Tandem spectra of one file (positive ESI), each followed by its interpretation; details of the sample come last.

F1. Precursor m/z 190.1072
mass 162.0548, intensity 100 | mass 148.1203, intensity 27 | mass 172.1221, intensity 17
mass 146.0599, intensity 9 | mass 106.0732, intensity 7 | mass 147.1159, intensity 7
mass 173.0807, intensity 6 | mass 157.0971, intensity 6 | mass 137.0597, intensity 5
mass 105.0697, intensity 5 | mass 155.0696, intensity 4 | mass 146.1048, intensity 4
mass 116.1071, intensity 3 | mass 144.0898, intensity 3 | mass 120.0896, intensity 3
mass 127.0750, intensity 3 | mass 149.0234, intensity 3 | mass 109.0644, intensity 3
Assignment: Best ion formula, uncertain: C8H16NO4+. This scan alone may not settle the call. RT = 1.2 min

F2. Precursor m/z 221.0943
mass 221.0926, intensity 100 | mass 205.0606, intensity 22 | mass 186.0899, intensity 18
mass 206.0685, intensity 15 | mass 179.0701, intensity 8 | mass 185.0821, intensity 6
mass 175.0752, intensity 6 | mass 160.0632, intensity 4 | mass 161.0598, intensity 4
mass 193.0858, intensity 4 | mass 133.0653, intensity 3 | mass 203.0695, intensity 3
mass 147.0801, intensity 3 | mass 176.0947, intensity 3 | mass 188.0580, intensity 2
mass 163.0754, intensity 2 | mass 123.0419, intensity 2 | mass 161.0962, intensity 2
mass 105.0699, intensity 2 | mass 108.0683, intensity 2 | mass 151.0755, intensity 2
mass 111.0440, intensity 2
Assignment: By mass alone: 105.0699 C8H9+. No formula scored well. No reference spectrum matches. RT = 1.0 min

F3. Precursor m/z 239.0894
mass 239.0889, intensity 100, ann precursor | mass 221.0801, intensity 15 | mass 179.0700, intensity 13, ann C10H11O3+
mass 193.0854, intensity 11 | mass 175.0753, intensity 10 | mass 151.0752, intensity 6, ann C9H11O2+
mass 221.1170, intensity 5 | mass 89.0596, intensity 5, ann C4H9O2+ | mass 109.0647, intensity 5, ann C7H9O+
mass 149.0595, intensity 5, ann C9H9O2+ | mass 99.0438, intensity 4, ann C5H7O2+ | mass 133.0644, intensity 4, ann C9H9O+
mass 135.0802, intensity 4 | mass 147.0801, intensity 4, ann C10H11O+ | mass 181.0854, intensity 4, ann C10H13O3+
mass 175.1114, intensity 4 | mass 177.0543, intensity 4 | mass 95.0490, intensity 3, ann C6H7O+
mass 153.0547, intensity 3, ann C8H9O3+ | mass 161.0588, intensity 3, ann C10H9O2+ | mass 203.0687, intensity 3
mass 121.0644, intensity 3, ann C8H9O+
Assignment: Likely formula C10H16O5 ([M+Na]+, ion C10H16NaO5+). This scan alone may not settle the call. RT = 1.2 min

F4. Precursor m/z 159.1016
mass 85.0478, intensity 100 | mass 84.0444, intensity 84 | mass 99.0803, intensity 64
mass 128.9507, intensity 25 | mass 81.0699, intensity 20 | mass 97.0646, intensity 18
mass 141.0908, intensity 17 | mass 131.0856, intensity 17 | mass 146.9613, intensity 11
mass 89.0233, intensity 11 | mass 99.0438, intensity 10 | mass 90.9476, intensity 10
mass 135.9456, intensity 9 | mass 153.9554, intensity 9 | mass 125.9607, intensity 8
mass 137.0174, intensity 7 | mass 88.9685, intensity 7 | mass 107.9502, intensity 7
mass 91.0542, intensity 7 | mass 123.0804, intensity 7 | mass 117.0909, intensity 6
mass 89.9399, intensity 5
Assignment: Likely formula C8H14O3 ([M+H]+, ion C8H15O3+). Some main peaks are unassigned, so the spectrum may be mixed. RT = 1.1 min

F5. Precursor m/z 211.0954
mass 211.0949, intensity 100, ann precursor | mass 193.1345, intensity 79 | mass 108.0443, intensity 49
mass 137.0598, intensity 42, ann C8H9O2+ | mass 136.0392, intensity 41 | mass 193.0857, intensity 31, ann C11H13O3+
mass 99.0439, intensity 29, ann C5H7O2+ | mass 167.0703, intensity 27, ann C9H11O3+ | mass 151.0756, intensity 25, ann C9H11O2+
mass 123.0806, intensity 22 | mass 121.0648, intensity 19, ann C8H9O+ | mass 111.0803, intensity 19, ann C7H11O+
mass 95.0491, intensity 18, ann C6H7O+ | mass 93.0699, intensity 17, ann C7H9+ | mass 109.0648, intensity 16, ann C7H9O+
mass 149.0938, intensity 16 | mass 105.0698, intensity 16, ann C8H9+ | mass 165.0908, intensity 15, ann C10H13O2+
mass 125.0596, intensity 15, ann C7H9O2+ | mass 147.0804, intensity 14, ann C10H11O+ | mass 175.1114, intensity 14
mass 149.0598, intensity 13, ann C9H9O2+
Assignment: Best ion formula, uncertain: C11H15O4+. This scan alone may not settle the call. RT = 1.1 min

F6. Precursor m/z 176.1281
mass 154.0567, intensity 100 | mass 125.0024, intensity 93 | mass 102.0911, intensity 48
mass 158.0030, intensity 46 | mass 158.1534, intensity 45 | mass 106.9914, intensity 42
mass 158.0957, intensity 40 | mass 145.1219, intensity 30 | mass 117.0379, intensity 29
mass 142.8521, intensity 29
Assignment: Best ion formula, uncertain: C8H18NO3+. RT = 1.3 min

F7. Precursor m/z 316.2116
mass 216.1230, intensity 100, ann C10H18NO4+ | mass 316.2116, intensity 86, ann precursor | mass 159.0651, intensity 29, ann C7H11O4+
mass 176.0917, intensity 26, ann C7H14NO4+ | mass 99.0440, intensity 7, ann C5H7O2+ | mass 115.0389, intensity 7, ann C5H7O3+
mass 85.0649, intensity 7, ann C5H9O+ | mass 102.0912, intensity 6, ann C5H12NO+ | mass 84.0809, intensity 5, ann C5H10N+
mass 144.0653, intensity 4, ann C6H10NO3+ | mass 123.1167, intensity 4 | mass 260.1502, intensity 3
mass 81.0699, intensity 2 | mass 126.0551, intensity 2
Assignment: Tentatively COC(=O)CCC(=O)OCCN1C(C)(C)CC(O)CC1(C)C (C16H29NO5, [M+H]+). RT = 1.3 min.
Ranked candidates for C16H29NO5 [M+H]+: 66% COC(=O)CCC(=O)OCCN1C(C)(C)CC(O)CC1(C)C; 6% C=C(CC(=O)OC)OOCCN1C(C)(C)CC(O)CC1(C)C; 3% COC(=O)CCC(=O)OCCN1C(C)(C)CCC(O)C1(C)C; 25% none of these

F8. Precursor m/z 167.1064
mass 167.1064, intensity 100, ann precursor | mass 149.0597, intensity 91 | mass 109.0647, intensity 89, ann C7H9O+
mass 107.0854, intensity 74, ann C8H11+ | mass 149.0960, intensity 53, ann C10H13O+ | mass 125.0960, intensity 51
mass 139.0389, intensity 41 | mass 150.0912, intensity 37 | mass 125.0596, intensity 36, ann C7H9O2+
mass 121.0647, intensity 35, ann C8H9O+ | mass 81.0700, intensity 31, ann C6H9+ | mass 121.1011, intensity 30
mass 93.0698, intensity 28, ann C7H9+ | mass 108.0443, intensity 24 | mass 149.0233, intensity 23
mass 123.0803, intensity 23 | mass 79.0543, intensity 19, ann C6H7+ | mass 97.1011, intensity 19, ann C7H13+
mass 131.0854, intensity 18, ann C10H11+ | mass 97.0647, intensity 18, ann C6H9O+ | mass 95.0491, intensity 17, ann C6H7O+
mass 139.0751, intensity 16, ann C8H11O2+
Assignment: Likely formula C10H14O2 ([M+H]+, ion C10H15O2+). RT = 1.1 min

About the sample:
Study organism: Homo sapiens
MS platform: Q Exactive
Sample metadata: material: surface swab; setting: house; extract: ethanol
Project: Homechem LCMS data
Repository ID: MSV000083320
